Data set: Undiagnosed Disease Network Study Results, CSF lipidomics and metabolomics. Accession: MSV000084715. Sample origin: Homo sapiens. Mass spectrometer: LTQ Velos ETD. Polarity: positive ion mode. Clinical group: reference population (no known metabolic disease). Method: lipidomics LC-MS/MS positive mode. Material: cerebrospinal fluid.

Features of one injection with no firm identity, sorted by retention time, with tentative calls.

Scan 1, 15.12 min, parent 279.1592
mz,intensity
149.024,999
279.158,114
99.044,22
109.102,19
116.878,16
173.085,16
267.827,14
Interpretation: [M+H]+ of C16H22O4; a weak lead is Dibutyl phthalate, CCCCOC(=O)c1ccccc1C(=O)OCCCC or something close to it. Likely class: Benzene and substituted derivatives. (p = 0.52).
Candidates for C16H22O4 [M+H]+, with the chance of each: Dibutyl phthalate, CCCCOC(=O)c1ccccc1C(=O)OCCCC 0.52; Diisobutyl phthalate, CC(C)COC(=O)c1ccccc1C(=O)OCC(C)C 0.05; Octyl hydrogen phthalate, CCCCCCCCOC(=O)c1ccccc1C(=O)O 0.04; something else 0.39

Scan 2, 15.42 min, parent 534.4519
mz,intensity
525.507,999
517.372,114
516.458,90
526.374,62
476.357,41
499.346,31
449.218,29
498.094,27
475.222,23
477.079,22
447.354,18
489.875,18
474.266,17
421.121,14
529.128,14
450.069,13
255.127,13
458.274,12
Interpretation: Tentative composition C33H60NO4+. A better scan would help confirm this. Much of the strong signal is not assigned to this ion.

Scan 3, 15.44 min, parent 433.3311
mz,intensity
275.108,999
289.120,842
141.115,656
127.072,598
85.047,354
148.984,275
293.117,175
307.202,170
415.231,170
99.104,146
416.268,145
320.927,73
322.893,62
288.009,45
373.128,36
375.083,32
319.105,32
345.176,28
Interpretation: Tentative composition C27H45O4+. A better scan would help confirm this. Much of the strong signal is not assigned to this ion.

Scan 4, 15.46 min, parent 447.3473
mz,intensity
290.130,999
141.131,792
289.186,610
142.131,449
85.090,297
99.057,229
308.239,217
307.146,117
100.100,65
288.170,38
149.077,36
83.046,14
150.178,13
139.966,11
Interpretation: Tentative composition C28H47O4+. A better scan would help confirm this. Much of the strong signal is not assigned to this ion.

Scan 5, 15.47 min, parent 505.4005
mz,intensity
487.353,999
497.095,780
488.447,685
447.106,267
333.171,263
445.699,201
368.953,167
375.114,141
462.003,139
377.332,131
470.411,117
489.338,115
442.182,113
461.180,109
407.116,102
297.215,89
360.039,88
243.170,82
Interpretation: Tentative composition C30H53N2O4+. A better scan would help confirm this. Much of the strong signal is not assigned to this ion.

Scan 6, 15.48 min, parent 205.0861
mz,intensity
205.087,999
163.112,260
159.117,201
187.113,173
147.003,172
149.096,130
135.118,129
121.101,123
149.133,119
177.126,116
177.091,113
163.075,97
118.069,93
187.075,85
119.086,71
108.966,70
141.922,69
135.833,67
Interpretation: Losses from the precursor: H2O to 187.075, CO to 177.091, C2H2O to 163.075, C3H2O3 to 119.086. Tentative composition C12H13O3+. A better scan would help confirm this.

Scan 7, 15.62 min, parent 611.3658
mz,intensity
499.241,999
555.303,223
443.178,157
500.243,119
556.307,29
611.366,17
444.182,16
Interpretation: Losses from the precursor: C4H8 to 555.303. Tentative composition C40H52O3P+. Likely class: Benzene and substituted derivatives. (p = 0.66).
Candidates for C40H51O3P [M+H]+, with the chance of each: CC(C)(C)c1ccc(OP(Oc2ccc(-c3ccccc3)cc2)Oc2ccc(C(C)(C)C)cc2C(C)(C)C)c(C(C)(C)C)c1 (in silico) 0.10; something else 0.90

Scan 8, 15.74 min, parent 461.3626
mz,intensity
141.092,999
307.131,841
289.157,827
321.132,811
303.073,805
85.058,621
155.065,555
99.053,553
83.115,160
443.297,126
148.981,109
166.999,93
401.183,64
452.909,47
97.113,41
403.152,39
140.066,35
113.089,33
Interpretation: Tentative composition C29H49O4+. Much of the strong signal is not assigned to this ion.

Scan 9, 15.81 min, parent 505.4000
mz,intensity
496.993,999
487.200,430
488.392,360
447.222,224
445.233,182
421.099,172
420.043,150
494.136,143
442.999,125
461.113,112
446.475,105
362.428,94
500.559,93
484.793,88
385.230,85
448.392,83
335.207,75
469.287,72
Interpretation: Tentative composition C30H53N2O4+. A better scan would help confirm this. Much of the strong signal is not assigned to this ion.

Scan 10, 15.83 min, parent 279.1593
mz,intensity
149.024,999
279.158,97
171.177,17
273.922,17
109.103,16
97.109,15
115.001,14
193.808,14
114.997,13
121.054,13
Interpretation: [M+H]+ of C16H22O4; a weak lead is Dibutyl phthalate, CCCCOC(=O)c1ccccc1C(=O)OCCCC or something close to it. Likely class: Benzene and substituted derivatives. (p = 0.52).
Candidates for C16H22O4 [M+H]+, with the chance of each: Dibutyl phthalate, CCCCOC(=O)c1ccccc1C(=O)OCCCC 0.52; Diisobutyl phthalate, CC(C)COC(=O)c1ccccc1C(=O)OCC(C)C 0.07; Octyl hydrogen phthalate, CCCCCCCCOC(=O)c1ccccc1C(=O)O 0.05; something else 0.36

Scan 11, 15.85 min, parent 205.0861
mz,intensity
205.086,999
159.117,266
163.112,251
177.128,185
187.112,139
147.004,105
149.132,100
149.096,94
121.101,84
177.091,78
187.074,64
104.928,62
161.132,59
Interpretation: Losses from the precursor: CO to 177.091. Tentative composition C12H13O3+. A better scan would help confirm this.

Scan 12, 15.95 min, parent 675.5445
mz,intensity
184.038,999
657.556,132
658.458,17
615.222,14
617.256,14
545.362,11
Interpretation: Tentative composition C37H76N2O6P+. A better scan would help confirm this.

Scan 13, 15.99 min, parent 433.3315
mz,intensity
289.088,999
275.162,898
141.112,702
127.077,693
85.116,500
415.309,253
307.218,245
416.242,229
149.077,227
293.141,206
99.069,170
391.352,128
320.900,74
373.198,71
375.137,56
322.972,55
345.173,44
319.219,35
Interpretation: Tentative composition C27H45O4+. A better scan would help confirm this. Much of the strong signal is not assigned to this ion.

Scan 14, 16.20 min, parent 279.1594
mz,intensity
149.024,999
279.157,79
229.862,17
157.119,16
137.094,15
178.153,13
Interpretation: [M+H]+ of C16H22O4; a weak lead is Dibutyl phthalate, CCCCOC(=O)c1ccccc1C(=O)OCCCC or something close to it. Likely class: Benzene and substituted derivatives. (p = 0.52).
Candidates for C16H22O4 [M+H]+, with the chance of each: Dibutyl phthalate, CCCCOC(=O)c1ccccc1C(=O)OCCCC 0.36; Diisobutyl phthalate, CC(C)COC(=O)c1ccccc1C(=O)OCC(C)C 0.07; Octyl hydrogen phthalate, CCCCCCCCOC(=O)c1ccccc1C(=O)O 0.06; something else 0.51

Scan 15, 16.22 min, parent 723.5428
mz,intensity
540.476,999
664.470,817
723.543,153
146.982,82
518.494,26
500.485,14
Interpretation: Losses from the precursor: C3H9N to 664.470. A weak lead: SM 34:2;O2, C39H77N2O6P, [M+Na]+. (p = 0.55)

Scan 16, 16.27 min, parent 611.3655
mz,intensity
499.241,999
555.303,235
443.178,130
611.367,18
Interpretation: Losses from the precursor: C4H8 to 555.303. Main product ions: 555.303 C36H44O3P+, 499.241 C32H36O3P+, 443.178 C28H28O3P+. Tentative composition C40H52O3P+. Likely class: Benzene and substituted derivatives. (p = 0.66).
Candidates for C40H51O3P [M+H]+, with the chance of each: CC(C)(C)c1ccc(OP(Oc2ccc(-c3ccccc3)cc2)Oc2ccc(C(C)(C)C)cc2C(C)(C)C)c(C(C)(C)C)c1 (in silico) 0.10; something else 0.90

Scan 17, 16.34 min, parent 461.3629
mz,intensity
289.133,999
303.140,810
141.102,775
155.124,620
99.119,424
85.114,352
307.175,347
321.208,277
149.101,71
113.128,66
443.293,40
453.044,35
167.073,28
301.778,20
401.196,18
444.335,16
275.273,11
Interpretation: The ion is C29H49O4+. A better scan would help confirm this. Much of the strong signal is not assigned to this ion.

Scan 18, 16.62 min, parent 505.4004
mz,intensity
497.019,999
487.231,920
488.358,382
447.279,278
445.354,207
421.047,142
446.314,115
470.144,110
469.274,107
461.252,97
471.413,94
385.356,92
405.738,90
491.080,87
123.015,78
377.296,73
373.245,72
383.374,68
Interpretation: Tentative composition C30H53N2O4+. A better scan would help confirm this.

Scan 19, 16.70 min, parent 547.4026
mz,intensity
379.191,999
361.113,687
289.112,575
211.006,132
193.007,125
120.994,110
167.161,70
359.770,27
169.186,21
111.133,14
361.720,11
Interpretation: Tentative composition C30H59O6S+. A better scan would help confirm this. Much of the strong signal is not assigned to this ion.

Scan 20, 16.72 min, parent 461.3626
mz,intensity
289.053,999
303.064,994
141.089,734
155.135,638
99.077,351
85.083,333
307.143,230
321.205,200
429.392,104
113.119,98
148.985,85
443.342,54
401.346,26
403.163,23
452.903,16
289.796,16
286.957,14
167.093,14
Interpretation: The ion is C29H49O4+. A better scan would help confirm this. Much of the strong signal is not assigned to this ion.

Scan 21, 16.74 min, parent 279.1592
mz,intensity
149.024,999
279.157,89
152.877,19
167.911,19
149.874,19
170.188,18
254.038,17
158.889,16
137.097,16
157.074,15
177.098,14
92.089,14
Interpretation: [M+H]+ of C16H22O4; a weak lead is Dibutyl phthalate, CCCCOC(=O)c1ccccc1C(=O)OCCCC or something close to it. Likely class: Benzene and substituted derivatives. (p = 0.52).
Candidates for C16H22O4 [M+H]+, with the chance of each: Dibutyl phthalate, CCCCOC(=O)c1ccccc1C(=O)OCCCC 0.52; Diisobutyl phthalate, CC(C)COC(=O)c1ccccc1C(=O)OCC(C)C 0.06; MEHP, CCCCC(CC)COC(=O)c1ccccc1C(=O)O 0.04; Octyl hydrogen phthalate, CCCCCCCCOC(=O)c1ccccc1C(=O)O 0.04; something else 0.34

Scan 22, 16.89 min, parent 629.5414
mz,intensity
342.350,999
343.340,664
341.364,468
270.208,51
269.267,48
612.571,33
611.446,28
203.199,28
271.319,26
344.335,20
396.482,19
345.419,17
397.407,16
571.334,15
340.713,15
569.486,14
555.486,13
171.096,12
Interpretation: Tentative composition C41H71O4+. What was isolated is the M+2 isotope of that ion.

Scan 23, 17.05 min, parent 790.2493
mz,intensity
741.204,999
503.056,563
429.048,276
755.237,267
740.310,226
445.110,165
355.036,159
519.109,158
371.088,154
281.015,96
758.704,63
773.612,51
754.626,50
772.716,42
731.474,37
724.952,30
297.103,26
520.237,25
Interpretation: Reads as siloxane background ion. A better scan would help confirm this. (p = 0.93)

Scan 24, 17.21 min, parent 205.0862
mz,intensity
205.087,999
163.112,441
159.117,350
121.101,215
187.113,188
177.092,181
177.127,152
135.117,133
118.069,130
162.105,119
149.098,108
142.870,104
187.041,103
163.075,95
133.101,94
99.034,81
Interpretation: Losses from the precursor: CO to 177.092, C2H2O to 163.075. Tentative composition C12H13O3+. A better scan would help confirm this.

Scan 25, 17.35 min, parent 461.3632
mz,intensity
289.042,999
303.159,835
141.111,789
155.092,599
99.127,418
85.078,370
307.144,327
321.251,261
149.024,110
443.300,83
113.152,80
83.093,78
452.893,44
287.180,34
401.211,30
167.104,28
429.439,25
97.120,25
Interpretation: The ion is C29H49O4+. A better scan would help confirm this. Much of the strong signal is not assigned to this ion.
